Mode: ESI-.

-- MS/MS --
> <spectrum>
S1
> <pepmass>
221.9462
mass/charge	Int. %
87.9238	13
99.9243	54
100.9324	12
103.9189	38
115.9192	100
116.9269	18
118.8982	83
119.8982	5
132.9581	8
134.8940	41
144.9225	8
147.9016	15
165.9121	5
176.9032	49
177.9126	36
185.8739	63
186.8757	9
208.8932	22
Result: Reads as inorganic or metal-containing ion. Eluted at 1218 s. Collision energy 30.

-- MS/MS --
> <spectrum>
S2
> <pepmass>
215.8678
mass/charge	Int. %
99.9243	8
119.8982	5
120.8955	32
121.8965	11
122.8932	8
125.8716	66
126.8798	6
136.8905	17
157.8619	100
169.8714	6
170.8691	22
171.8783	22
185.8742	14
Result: Reads as inorganic or metal-containing ion. Eluted at 1218 s. Collision energy 30.

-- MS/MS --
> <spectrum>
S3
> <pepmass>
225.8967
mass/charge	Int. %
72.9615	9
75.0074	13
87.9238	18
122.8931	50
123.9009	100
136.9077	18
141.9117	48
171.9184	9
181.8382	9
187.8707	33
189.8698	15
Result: Reads as inorganic or metal-containing ion. Eluted at 1219 s. Collision energy 30.

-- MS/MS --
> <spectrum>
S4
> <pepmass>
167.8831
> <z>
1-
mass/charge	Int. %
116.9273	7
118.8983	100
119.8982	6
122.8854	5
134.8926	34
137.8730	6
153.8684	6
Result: Reads as inorganic or metal-containing ion. Eluted at 1223 s. Collision energy 30.

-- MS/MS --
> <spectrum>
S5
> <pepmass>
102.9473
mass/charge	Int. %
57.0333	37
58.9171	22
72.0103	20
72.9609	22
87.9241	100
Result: Reads as inorganic or metal-containing ion. Eluted at 1225 s. Collision energy 30.

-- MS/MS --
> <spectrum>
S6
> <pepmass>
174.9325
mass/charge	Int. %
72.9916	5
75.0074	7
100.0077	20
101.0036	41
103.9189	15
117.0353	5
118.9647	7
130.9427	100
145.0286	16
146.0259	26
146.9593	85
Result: Reads as iron adduct ion (FeC2N4ONa-). Eluted at 1233 s. Collision energy 30.

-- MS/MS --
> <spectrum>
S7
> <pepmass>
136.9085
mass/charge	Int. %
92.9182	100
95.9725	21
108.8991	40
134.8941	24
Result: Reads as inorganic or metal-containing ion. Eluted at 1236 s. Collision energy 30.

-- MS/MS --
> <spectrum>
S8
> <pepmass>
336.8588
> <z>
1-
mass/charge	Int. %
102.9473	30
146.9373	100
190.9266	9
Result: Reads as inorganic or metal-containing ion. Eluted at 1237 s. Collision energy 30.

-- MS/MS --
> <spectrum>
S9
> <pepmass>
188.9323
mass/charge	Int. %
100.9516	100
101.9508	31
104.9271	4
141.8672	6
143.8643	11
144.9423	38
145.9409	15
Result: Reads as inorganic or metal-containing ion. Eluted at 1238 s. Collision energy 30.

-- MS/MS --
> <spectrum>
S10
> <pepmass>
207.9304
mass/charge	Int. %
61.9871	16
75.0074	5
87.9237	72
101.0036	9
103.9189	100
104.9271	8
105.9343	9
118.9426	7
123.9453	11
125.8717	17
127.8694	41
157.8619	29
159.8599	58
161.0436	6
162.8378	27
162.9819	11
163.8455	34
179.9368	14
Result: Reads as inorganic or metal-containing ion. Eluted at 1246 s. Collision energy 30.

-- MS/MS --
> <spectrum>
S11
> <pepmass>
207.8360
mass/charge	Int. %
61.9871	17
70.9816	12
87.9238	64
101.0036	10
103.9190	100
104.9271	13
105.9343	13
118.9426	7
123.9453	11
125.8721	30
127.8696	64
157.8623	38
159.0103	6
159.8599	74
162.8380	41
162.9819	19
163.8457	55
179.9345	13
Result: Reads as inorganic or metal-containing ion. Eluted at 1252 s. Collision energy 30.

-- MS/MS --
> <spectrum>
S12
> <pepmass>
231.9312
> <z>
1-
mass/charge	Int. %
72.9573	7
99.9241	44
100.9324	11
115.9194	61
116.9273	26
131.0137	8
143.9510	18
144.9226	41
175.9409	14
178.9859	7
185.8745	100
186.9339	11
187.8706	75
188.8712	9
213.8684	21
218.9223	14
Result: Reads as inorganic or metal-containing ion. Eluted at 1252 s. Collision energy 30.

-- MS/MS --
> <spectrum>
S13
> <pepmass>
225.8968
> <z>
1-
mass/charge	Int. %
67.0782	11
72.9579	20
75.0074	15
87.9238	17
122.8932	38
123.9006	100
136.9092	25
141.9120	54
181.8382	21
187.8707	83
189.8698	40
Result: Reads as inorganic or metal-containing ion. Eluted at 1279 s. Collision energy 30.

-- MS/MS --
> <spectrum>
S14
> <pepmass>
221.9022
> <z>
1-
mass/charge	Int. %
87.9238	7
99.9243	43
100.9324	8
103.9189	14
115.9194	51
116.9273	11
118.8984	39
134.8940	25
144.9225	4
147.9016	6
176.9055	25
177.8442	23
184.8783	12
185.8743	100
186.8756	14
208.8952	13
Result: Reads as inorganic or metal-containing ion. Eluted at 1280 s. Collision energy 30.

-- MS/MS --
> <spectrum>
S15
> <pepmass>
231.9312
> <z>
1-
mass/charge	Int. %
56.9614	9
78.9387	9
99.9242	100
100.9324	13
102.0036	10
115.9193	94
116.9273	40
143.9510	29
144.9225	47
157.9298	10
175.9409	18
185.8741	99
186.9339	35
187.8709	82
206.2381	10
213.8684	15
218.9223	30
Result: Reads as inorganic or metal-containing ion. Eluted at 1285 s. Collision energy 30.

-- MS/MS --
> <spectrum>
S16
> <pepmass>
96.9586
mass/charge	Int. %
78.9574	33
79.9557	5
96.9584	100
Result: Reads as inorganic or metal-containing ion. Eluted at 1289 s. Collision energy 30.

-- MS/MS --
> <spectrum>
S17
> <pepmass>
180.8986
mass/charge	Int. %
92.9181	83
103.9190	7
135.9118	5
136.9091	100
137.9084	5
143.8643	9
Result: Reads as inorganic or metal-containing ion. Eluted at 1291 s. Collision energy 30.

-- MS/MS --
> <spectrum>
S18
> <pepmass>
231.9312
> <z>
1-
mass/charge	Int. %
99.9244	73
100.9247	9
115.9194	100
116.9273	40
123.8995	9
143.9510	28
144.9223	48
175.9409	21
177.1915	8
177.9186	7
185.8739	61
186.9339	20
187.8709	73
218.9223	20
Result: Reads as inorganic or metal-containing ion. Eluted at 1306 s. Collision energy 30.

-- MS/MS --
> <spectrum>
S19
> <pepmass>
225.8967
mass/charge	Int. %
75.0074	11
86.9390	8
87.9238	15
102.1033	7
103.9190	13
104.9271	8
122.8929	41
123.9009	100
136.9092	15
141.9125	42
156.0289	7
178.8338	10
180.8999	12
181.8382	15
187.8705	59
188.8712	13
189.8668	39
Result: Reads as inorganic or metal-containing ion. Eluted at 1309 s. Collision energy 30.

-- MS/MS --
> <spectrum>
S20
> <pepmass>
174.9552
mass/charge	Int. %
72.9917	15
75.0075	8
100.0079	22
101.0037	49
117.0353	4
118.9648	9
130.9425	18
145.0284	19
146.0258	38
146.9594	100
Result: Neutral losses: CO to 146.9594. Eluted at 1364 s. Collision energy 30.

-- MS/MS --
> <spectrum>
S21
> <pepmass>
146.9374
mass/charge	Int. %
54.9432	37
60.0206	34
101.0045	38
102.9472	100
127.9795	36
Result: Reads as inorganic or metal-containing ion. Eluted at 1389 s. Collision energy 30.

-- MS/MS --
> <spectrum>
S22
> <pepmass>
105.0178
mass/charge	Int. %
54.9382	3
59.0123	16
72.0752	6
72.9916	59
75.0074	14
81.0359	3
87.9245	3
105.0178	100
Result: Neutral losses: CH2O to 75.0074, CH4O to 72.9916, CH2O2 to 59.0123. Eluted at 1408 s. Collision energy 30.

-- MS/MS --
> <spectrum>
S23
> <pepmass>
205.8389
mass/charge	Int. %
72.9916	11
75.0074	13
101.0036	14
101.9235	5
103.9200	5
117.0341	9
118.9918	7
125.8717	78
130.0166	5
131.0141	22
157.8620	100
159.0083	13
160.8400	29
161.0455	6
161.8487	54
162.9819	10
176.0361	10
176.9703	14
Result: Neutral losses: CO2 to 161.8487. Eluted at 1430 s. Collision energy 30.

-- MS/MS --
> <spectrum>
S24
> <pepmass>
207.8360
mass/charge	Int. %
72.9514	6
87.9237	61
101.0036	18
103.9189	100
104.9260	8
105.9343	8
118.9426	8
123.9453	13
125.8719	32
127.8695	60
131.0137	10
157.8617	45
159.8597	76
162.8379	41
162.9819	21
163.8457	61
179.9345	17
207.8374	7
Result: Reads as inorganic or metal-containing ion. Eluted at 1456 s. Collision energy 30.

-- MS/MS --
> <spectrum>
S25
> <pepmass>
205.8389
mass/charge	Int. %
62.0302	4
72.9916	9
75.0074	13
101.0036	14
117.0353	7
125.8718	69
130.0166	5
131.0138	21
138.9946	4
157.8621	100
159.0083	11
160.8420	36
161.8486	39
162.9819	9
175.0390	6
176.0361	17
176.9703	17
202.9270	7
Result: Neutral losses: CO2 to 161.8486. Eluted at 1515 s. Collision energy 30.

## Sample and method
Organism: Homo sapiens
MS platform: Agilent 6545 QTOF
Study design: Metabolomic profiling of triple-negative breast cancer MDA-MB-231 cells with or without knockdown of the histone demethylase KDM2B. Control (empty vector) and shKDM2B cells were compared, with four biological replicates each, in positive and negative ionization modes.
Strain: MDA-MB-231
Genotype: KDM2B knockdown (shKDM2B)
Extract: 80% methanol
Material: breast cancer cells
This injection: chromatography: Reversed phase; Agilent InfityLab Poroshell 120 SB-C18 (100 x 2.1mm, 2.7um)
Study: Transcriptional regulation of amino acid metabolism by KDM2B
